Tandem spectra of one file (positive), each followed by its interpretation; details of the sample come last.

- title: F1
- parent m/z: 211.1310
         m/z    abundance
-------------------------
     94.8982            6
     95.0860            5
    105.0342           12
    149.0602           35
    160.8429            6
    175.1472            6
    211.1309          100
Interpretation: Tentative composition C10H20NaO3+. Another ion of the same compound would help confirm this. tR 39.5 min.

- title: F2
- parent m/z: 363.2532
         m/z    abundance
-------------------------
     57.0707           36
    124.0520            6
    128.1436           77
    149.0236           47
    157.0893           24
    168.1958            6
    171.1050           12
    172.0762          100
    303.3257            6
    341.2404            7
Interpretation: Tentative composition C22H35O4+. tR 39.5 min.

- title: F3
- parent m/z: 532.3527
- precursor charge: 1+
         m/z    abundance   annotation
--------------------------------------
     57.0706           29      C4H9+
     59.0438            7
     71.0862           21     C5H11+
     85.1018           22     C6H13+
     89.0604          100    C4H9O2+
    116.0529            8
    133.0864           58   C6H13O3+
    172.1153            7
    177.1126            7   C8H17O4+
    239.1490           11
Interpretation: Tentatively CCCCCCCCCCCCCCOCCOCCOCCOCCOCCOS(=O)(=O)O or a related isomer (C24H50O9S, [M+NH4]+). Likely class: Organic sulfuric acids and derivatives. (p = 0.66). tR 39.7 min.
Structure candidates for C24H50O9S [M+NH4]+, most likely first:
- CCCCCCCCCCCCCCOCCOCCOCCOCCOCCOS(=O)(=O)O (0.66)
- not listed (0.34)

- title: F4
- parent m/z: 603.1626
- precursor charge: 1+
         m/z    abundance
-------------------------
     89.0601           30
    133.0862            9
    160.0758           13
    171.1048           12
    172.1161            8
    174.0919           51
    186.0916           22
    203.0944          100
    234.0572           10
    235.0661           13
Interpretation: Low-mass fragments fit 89.0601 C4H9O2+. Often a marker: 89.0601 (polyethylene glycol unit); isomers are possible. No confident formula. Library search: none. tR 39.8 min.

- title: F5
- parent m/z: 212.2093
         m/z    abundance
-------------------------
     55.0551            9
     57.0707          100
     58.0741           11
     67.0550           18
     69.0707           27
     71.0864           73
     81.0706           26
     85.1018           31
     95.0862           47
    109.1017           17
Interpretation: Tentatively Myristic acid, CCCCCCCCCCCCCC(=O)O or a related isomer (C14H28O2, [M+H-H2O]+). What was isolated is the M+1 isotope of that ion. (p = 0.63). tR 39.8 min.

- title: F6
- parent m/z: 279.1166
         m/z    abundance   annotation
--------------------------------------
     57.0707            4      C4H9+
    149.0237           31
    157.0887            6  C11H11N+•
    170.0966            1
    171.1047            3
    172.0762           17  C11H10NO+
    264.0932           23 C13H16N2O2S+•
    265.0953            2
    279.1167          100 C14H19N2O2S+ precursor
Interpretation: C14H19N2O2S+; most likely C14H18N2O2S as [M+H]+. No structure assigned. (p = 0.86). tR 39.5 min.
Structure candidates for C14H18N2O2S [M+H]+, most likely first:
- 5-(dimethylamino)-N-ethylnaphthalene-1-sulfonamide, CCNS(=O)(=O)c1cccc2c(N(C)C)cccc12 (0.12)
- 5-(dimethylamino)-N,N-dimethylnaphthalene-1-sulfonamide, CN(C)c1cccc2c(S(=O)(=O)N(C)C)cccc12 (0.10)
- not listed (0.78)

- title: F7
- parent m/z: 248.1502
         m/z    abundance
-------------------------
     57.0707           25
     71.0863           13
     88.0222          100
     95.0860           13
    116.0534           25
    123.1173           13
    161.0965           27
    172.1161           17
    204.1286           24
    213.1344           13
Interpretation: Low-mass fragments fit 95.0860 C7H11+, 71.0863 C5H11+, 57.0707 C4H9+. Formula candidates: C12H26NS2+, score 0.45. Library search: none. tR 39.7 min.

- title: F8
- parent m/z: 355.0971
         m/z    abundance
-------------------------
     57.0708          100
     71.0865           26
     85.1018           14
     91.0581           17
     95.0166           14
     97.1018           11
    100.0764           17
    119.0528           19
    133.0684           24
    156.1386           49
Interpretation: Low-mass fragments fit 100.0764 C5H10NO+, 97.1018 C7H13+, 85.1018 C6H13+, 71.0865 C5H11+, 57.0708 C4H9+. No confident formula. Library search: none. tR 39.7 min.

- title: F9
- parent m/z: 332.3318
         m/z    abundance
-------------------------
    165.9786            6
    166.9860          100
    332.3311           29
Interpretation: Tentative composition C23H42N+. Much of the strong signal is not assigned to this ion. tR 39.8 min.

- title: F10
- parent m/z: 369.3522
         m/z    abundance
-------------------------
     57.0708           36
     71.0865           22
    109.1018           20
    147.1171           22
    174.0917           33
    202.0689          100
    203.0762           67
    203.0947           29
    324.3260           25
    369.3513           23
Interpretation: Tentative composition C27H45+. The call may need more than this one scan. tR 39.8 min.

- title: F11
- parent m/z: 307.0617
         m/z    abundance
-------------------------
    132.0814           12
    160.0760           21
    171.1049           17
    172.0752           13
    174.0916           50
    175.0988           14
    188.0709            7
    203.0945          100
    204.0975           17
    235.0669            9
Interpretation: Low-mass fragments fit 132.0814 C9H10N+. No confident formula. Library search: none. tR 39.7 min.

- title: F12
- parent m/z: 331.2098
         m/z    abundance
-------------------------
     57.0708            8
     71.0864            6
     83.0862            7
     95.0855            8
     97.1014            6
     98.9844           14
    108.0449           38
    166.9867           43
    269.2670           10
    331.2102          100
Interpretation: Low-mass fragments fit 108.0449 C6H6NO+, 97.1014 C7H13+, 95.0855 C7H11+, 83.0862 C6H11+, 71.0864 C5H11+, 57.0708 C4H9+. No confident formula. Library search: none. tR 39.7 min.

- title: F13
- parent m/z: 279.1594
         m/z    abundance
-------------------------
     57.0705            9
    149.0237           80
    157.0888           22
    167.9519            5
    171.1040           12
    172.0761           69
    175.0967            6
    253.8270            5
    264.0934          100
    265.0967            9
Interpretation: C16H23O4+; most likely C16H22O4 as [M+H]+. No structure assigned. tR 39.8 min.

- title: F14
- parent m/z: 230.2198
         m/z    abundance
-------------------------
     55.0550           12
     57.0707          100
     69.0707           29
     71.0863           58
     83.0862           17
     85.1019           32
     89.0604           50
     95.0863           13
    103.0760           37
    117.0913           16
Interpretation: Tentatively Myristic acid, CCCCCCCCCCCCCC(=O)O or a related isomer (C14H28O2, [M+H]+). Likely class: Fatty Acyls. What was isolated is the M+1 isotope of that ion. (p = 0.60). tR 39.8 min.

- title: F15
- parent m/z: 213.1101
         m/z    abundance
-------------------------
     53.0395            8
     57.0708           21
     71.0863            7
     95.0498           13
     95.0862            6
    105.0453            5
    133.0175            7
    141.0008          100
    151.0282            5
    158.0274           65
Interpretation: Low-mass fragments fit 71.0863 C5H11+, 57.0708 C4H9+. No confident formula. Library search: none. tR 39.8 min.

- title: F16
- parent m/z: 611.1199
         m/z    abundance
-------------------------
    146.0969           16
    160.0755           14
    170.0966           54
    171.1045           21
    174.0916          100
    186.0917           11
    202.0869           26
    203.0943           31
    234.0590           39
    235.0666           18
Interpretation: Low-mass fragments fit 146.0969 C10H12N+. No confident formula. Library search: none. tR 39.6 min.

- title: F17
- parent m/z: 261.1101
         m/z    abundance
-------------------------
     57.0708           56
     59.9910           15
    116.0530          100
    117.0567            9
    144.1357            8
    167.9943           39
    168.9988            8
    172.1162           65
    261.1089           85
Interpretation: Low-mass fragments fit 57.0708 C4H9+. Formula candidates: C11H21N2OS2+, score 0.10. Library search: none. tR 39.9 min.

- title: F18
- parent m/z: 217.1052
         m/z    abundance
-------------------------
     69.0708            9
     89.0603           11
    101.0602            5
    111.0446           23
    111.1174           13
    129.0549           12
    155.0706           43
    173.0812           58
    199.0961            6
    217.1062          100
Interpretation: Tentative composition C9H14N4NaO+. The call may need more than this one scan. tR 39.6 min.

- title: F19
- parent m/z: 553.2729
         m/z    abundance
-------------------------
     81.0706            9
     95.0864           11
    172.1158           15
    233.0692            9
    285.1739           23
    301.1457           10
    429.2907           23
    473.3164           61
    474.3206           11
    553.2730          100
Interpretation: Precursor loses SO3 to 473.3164. Low-mass fragments fit 95.0864 C7H11+, 81.0706 C6H9+. No confident formula. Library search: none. tR 39.8 min.

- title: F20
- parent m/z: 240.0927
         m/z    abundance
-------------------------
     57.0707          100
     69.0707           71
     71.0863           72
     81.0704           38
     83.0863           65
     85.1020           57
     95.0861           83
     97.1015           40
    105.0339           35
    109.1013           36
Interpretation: Low-mass fragments fit 85.1020 C6H13+, 83.0863 C6H11+, 71.0863 C5H11+, 69.0707 C5H9+, 57.0707 C4H9+. No confident formula. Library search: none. tR 39.7 min.

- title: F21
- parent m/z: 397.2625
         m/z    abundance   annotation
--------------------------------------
     57.0707           24      C4H9+
     71.0862           30     C5H11+
     89.0604           51    C4H9O2+
    107.0710          100   C4H11O3+
Interpretation: Tentatively 2-(2-pentadecoxyethoxy)ethyl hydrogen sulfate, CCCCCCCCCCCCCCCOCCOCCOS(=O)(=O)O or a related isomer (C19H40O6S, [M+H]+). (p = 0.52). tR 39.8 min.
Structure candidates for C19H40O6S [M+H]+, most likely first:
- 2-(2-pentadecoxyethoxy)ethyl hydrogen sulfate, CCCCCCCCCCCCCCCOCCOCCOS(=O)(=O)O (0.40)
- not listed (0.60)

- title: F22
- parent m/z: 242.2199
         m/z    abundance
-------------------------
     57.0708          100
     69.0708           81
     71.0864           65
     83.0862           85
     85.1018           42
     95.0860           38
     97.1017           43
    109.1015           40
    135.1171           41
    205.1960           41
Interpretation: No confident formula. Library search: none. tR 39.6 min.

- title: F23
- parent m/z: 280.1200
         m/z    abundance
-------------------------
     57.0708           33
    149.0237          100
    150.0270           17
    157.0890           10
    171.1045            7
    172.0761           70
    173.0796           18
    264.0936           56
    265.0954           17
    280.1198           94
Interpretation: Low-mass fragments fit 57.0708 C4H9+. No confident formula. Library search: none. tR 39.7 min.

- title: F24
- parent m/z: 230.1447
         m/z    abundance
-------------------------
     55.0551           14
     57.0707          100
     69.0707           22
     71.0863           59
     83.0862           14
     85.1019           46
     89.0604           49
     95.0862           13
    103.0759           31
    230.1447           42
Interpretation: C10H22NaO4+; most likely C10H22O4 as [M+Na]+. No structure assigned. What was isolated is the M+1 isotope of that ion. (p = 0.72). tR 39.8 min.

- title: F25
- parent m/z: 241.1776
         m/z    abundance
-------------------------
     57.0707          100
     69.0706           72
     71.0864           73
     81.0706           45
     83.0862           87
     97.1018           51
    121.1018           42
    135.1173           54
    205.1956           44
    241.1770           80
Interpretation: Low-mass fragments fit 71.0864 C5H11+, 57.0707 C4H9+. No confident formula. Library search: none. tR 39.7 min.

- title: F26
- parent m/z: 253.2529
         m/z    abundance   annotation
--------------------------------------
     57.0706           25      C4H9+
     69.0707           23      C5H9+
     81.0706           20      C6H9+
     83.0863           15     C6H11+
     95.0864           22     C7H11+
    109.1017           29     C8H13+
    123.1170           12     C9H15+
    218.7669           11
    238.0583          100
    239.0408           24
Interpretation: Tentative composition C17H33O+. (p = 0.65). tR 39.7 min.

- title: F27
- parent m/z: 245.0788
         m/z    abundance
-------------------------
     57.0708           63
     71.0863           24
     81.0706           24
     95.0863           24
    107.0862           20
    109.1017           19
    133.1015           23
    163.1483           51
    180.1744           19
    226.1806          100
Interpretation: Tentative composition C12H14NaO4+. tR 39.5 min.

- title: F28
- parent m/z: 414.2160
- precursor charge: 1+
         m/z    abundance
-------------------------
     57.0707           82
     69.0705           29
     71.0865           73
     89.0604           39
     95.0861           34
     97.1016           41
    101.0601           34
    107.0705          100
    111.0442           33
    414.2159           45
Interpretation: Low-mass fragments fit 107.0705 C4H11O3+, 101.0601 C5H9O2+, 97.1016 C7H13+, 95.0861 C7H11+, 89.0604 C4H9O2+, 71.0865 C5H11+, 69.0705 C5H9+, 57.0707 C4H9+. Often a marker: 89.0604 (polyethylene glycol unit); isomers are possible. Formula candidates: C17H36NO8S+, score 0.29. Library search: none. tR 39.7 min.

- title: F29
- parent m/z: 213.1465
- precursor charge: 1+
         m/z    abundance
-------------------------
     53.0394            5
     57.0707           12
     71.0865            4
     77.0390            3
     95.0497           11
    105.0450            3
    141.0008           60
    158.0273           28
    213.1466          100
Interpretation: Low-mass fragments fit 71.0865 C5H11+, 57.0707 C4H9+. No confident formula. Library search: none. tR 39.8 min.

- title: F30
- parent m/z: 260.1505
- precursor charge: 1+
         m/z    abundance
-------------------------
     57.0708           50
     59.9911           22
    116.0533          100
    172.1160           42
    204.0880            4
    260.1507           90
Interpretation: Formula candidates: C13H26NS2+, score 0.51. If right, neutral C13H25NS2, [M+H]+. Assuming C13H26NS2+: peaks explained: 204.0880 C9H18NS2+, 172.1160 C9H18NS+, 116.0533 C5H10NS+, 59.9911 CH2NS+, 57.0708 C4H9+. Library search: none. tR 39.7 min.

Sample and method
Source given for the study: environmental samples
Run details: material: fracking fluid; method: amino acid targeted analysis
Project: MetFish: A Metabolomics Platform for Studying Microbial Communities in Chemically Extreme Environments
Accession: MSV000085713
